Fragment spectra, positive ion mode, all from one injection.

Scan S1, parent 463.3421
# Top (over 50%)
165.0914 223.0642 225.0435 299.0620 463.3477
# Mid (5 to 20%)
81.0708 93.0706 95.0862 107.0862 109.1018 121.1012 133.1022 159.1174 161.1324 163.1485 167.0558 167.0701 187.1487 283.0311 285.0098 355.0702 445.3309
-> Fragments with one fitting formula: 163.1485 C12H19+, 161.1324 C12H17+, 159.1174 C12H15+, 133.1022 C10H13+, 121.1012 C9H13+, 109.1018 C8H13+, 107.0862 C8H11+, 95.0862 C7H11+, 93.0706 C7H9+, 81.0708 C6H9+. No confident formula. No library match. Retention 612 s.

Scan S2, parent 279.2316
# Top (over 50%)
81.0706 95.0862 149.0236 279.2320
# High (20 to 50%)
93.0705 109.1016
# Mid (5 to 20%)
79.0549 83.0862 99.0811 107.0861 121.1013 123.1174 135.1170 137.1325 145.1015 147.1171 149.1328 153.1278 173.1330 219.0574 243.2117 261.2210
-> Composition C18H31O2+; not identified further. Class: Fatty Acyls. May be an in-source fragment. Confidence 1.00. Retention 594 s.
Peaks: 79.0549 = C6H7+; 81.0706 = C6H9+ (loss of C12H22O2); 83.0862 = C6H11+ (loss of C12H20O2); 93.0705 = C7H9+ (loss of C11H22O2); 95.0862 = C7H11+ (loss of C11H20O2); 99.0811 = C6H11O+ (loss of C12H20O); 107.0861 = C8H11+ (loss of C10H20O2); 109.1016 = C8H13+ (loss of C10H18O2); 121.1013 = C9H13+ (loss of C9H18O2); 123.1174 = C9H15+ (loss of C9H16O2); 135.1170 = C10H15+ (loss of C8H16O2); 137.1325 = C10H17+ (loss of C8H14O2); 145.1015 = C11H13+ (loss of C7H18O2); 147.1171 = C11H15+ (loss of C7H16O2); 149.1328 = C11H17+ (loss of C7H14O2); 153.1278 = C10H17O+ (loss of C8H14O); 243.2117 = C18H27+ (loss of 2 H2O); 279.2320 = precursor

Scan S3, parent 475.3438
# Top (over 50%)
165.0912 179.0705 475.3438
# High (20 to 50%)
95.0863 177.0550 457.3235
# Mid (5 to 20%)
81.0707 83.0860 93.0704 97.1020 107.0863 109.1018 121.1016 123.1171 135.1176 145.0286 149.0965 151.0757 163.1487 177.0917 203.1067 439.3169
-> Ion formula probably C29H47O5+. This spectrum alone may not be enough to confirm it. Confidence 0.63. Retention 616 s.
Peaks: 81.0707 = C6H9+; 83.0860 = C6H11+; 93.0704 = C7H9+; 95.0863 = C7H11+; 97.1020 = C7H13+; 107.0863 = C8H11+; 109.1018 = C8H13+; 121.1016 = C9H13+; 123.1171 = C9H15+; 135.1176 = C10H15+; 145.0286 = C9H5O2+; 149.0965 = C10H13O+; 151.0757 = C9H11O2+; 163.1487 = C12H19+; 165.0912 = C10H13O2+; 177.0550 = C10H9O3+; 177.0917 = C11H13O2+; 179.0705 = C10H11O3+; 203.1067 = C13H15O2+; 475.3438 = precursor

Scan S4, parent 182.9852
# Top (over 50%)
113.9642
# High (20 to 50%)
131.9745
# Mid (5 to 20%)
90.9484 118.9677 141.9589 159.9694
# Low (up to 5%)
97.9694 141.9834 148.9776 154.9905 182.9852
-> Reads as inorganic or metal-containing ion. Confidence 0.80. Retention 611 s.

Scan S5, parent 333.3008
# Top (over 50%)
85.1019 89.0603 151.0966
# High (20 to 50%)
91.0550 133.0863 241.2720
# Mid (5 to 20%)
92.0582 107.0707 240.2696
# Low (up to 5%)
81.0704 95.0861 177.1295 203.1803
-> Tentatively 2-[2-(2-tridecoxyethoxy)ethoxy]ethanol, CCCCCCCCCCCCCOCCOCCOCCO or a related isomer (C19H40O4, [M+H]+). Class: Organooxygen compounds. Confidence 0.62. Retention 607 s.
Peaks: 81.0704 = C6H9+; 85.1019 = C6H13+; 91.0550 = C7H7+; 107.0707 = C4H11O3+; 151.0966 = C6H15O4+ (loss of C13H26)
Chance of each structure for C19H40O4 [M+H]+: 2-[2-(2-tridecoxyethoxy)ethoxy]ethanol, CCCCCCCCCCCCCOCCOCCOCCO 0.62; 2-[2-[2-(11-methyldodecoxy)ethoxy]ethoxy]ethanol, CC(C)CCCCCCCCCCOCCOCCOCCO 0.04; something else 0.34

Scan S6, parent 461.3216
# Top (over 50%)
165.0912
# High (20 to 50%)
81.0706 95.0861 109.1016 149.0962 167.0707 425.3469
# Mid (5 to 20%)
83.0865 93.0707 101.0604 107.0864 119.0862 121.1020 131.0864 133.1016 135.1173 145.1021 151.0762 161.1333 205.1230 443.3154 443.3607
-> Mass differences fit HCl to 425.3469. Fragments with one fitting formula: 161.1333 C12H17+, 145.1021 C11H13+, 135.1173 C10H15+, 133.1016 C10H13+, 131.0864 C10H11+, 121.1020 C9H13+, 119.0862 C9H11+, 109.1016 C8H13+, 107.0864 C8H11+, 101.0604 C5H9O2+, 95.0861 C7H11+, 93.0707 C7H9+, 83.0865 C6H11+, 81.0706 C6H9+. Tentative formulas, best first: C23H45N2O7+ (91% of fragment height). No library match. Retention 592 s.

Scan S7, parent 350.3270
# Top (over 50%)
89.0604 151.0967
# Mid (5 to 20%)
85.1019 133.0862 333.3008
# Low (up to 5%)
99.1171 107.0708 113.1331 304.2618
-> Tentatively 2-[2-(2-tridecoxyethoxy)ethoxy]ethanol, CCCCCCCCCCCCCOCCOCCOCCO or a related isomer (C19H40O4, [M+NH4]+). Class: Organooxygen compounds. Confidence 0.57. Retention 613 s.
Peaks: 85.1019 = C6H13+; 107.0708 = C4H11O3+; 151.0967 = C6H15O4+ (loss of C13H29N); 333.3008 = C19H41O4+ (loss of NH3)
Chance of each structure for C19H40O4 [M+NH4]+: 2-[2-(2-tridecoxyethoxy)ethoxy]ethanol, CCCCCCCCCCCCCOCCOCCOCCO 0.57; something else 0.43

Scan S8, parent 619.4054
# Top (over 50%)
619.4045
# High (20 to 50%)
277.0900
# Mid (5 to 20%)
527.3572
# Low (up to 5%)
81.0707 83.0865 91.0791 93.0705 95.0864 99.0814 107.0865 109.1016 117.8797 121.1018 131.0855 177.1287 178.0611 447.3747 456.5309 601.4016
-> Fragments with one fitting formula: 131.0855 C10H11+, 121.1018 C9H13+, 109.1016 C8H13+, 107.0865 C8H11+, 99.0814 C6H11O+, 95.0864 C7H11+, 93.0705 C7H9+, 83.0865 C6H11+, 81.0707 C6H9+. No confident formula. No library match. Retention 588 s.

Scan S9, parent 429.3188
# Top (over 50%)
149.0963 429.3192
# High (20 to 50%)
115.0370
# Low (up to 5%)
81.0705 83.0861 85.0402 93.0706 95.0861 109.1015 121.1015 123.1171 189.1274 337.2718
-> C22H46NaO6+; most likely C22H46O6 as [M+Na]+. No structure assigned. Confidence 0.74. Retention 591 s.
Peaks: 115.0370 = C3H8NaO3+; 149.0963 = C10H13O+; 429.3192 = precursor

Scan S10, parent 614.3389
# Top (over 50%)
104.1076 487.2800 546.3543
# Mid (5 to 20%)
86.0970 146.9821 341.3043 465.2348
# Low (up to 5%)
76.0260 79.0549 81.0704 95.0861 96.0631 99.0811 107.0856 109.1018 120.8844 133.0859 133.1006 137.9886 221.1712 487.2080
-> Fragments with one fitting formula: 104.1076 C5H14NO+, 86.0970 C5H12N+. Commonly read as 104.1076 (choline), though other structures fit. No confident formula. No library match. Retention 594 s.

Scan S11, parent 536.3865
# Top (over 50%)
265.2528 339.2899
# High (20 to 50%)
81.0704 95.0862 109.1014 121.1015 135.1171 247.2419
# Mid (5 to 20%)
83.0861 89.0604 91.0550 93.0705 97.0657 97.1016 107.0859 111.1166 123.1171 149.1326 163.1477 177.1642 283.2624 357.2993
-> Ion formula probably C31H55NO4P+. A better scan would help confirm this. Confidence 0.76. Retention 592 s.
Peaks: 81.0704 = C6H9+; 83.0861 = C6H11+; 91.0550 = C7H7+; 93.0705 = C7H9+; 95.0862 = C7H11+; 97.0657 = C6H9O+; 97.1016 = C7H13+; 107.0859 = C8H11+; 109.1014 = C8H13+; 111.1166 = C8H15+; 121.1015 = C9H13+; 123.1171 = C9H15+; 135.1171 = C10H15+; 149.1326 = C11H17+; 177.1642 = C13H21+; 247.2419 = C18H31+; 265.2528 = C18H33O+

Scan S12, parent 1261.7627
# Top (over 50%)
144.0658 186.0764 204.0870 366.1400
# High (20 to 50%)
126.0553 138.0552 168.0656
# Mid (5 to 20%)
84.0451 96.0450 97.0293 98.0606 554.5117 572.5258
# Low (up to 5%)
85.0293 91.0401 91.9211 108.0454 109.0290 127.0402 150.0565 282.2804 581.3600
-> Ion formula probably C60H113N2O25+. Another ion of the same compound would help confirm this. Confidence 0.72. Retention 610 s.
Peaks: 84.0451 = C4H6NO+; 96.0450 = C5H6NO+; 97.0293 = C5H5O2+; 98.0606 = C5H8NO+; 126.0553 = C6H8NO2+; 138.0552 = C7H8NO2+; 144.0658 = C6H10NO3+; 168.0656 = C8H10NO3+; 186.0764 = C8H12NO4+; 204.0870 = C8H14NO5+; 282.2804 = C18H36NO+; 366.1400 = C14H24NO10+

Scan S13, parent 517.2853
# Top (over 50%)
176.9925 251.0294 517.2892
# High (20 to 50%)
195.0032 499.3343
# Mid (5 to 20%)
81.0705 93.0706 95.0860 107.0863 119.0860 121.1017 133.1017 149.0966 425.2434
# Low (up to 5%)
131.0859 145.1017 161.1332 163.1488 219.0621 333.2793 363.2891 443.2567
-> Fragments with one fitting formula: 163.1488 C12H19+, 161.1332 C12H17+, 149.0966 C10H13O+, 145.1017 C11H13+, 133.1017 C10H13+, 131.0859 C10H11+, 121.1017 C9H13+, 119.0860 C9H11+, 107.0863 C8H11+, 95.0860 C7H11+, 93.0706 C7H9+, 81.0705 C6H9+. No confident formula. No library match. Retention 598 s.

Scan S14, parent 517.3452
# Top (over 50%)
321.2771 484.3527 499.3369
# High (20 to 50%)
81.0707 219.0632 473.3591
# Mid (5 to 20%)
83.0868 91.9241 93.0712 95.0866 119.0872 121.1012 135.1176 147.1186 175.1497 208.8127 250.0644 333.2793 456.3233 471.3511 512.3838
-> Mass differences fit H2O to 499.3369. Fragments with one fitting formula: 135.1176 C10H15+, 121.1012 C9H13+, 95.0866 C7H11+, 81.0707 C6H9+. No confident formula. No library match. Retention 611 s.

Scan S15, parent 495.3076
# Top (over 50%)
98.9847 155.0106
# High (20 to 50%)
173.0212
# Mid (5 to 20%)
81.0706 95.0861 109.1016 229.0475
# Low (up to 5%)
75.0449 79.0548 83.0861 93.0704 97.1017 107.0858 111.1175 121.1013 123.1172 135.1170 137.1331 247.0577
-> C24H48O8P+; most likely C24H47O8P as [M+H]+. No structure assigned. Confidence 0.99. Retention 597 s.
Peaks: 81.0706 = C6H9+; 83.0861 = C6H11+; 95.0861 = C7H11+; 97.1017 = C7H13+; 98.9847 = H4O4P+; 109.1016 = C8H13+; 155.0106 = C3H8O5P+; 173.0212 = C3H10O6P+; 229.0475 = C6H14O7P+

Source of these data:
Organism: Mus musculus
MS platform: Q Exactive
Sample metadata: material: feces; health: healthy; extract: methanol-water (4:1); method: C18 reverse phase, positive ESI, Q Exactive
Data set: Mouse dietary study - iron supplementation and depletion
Tags: Dietary study, iron, metals
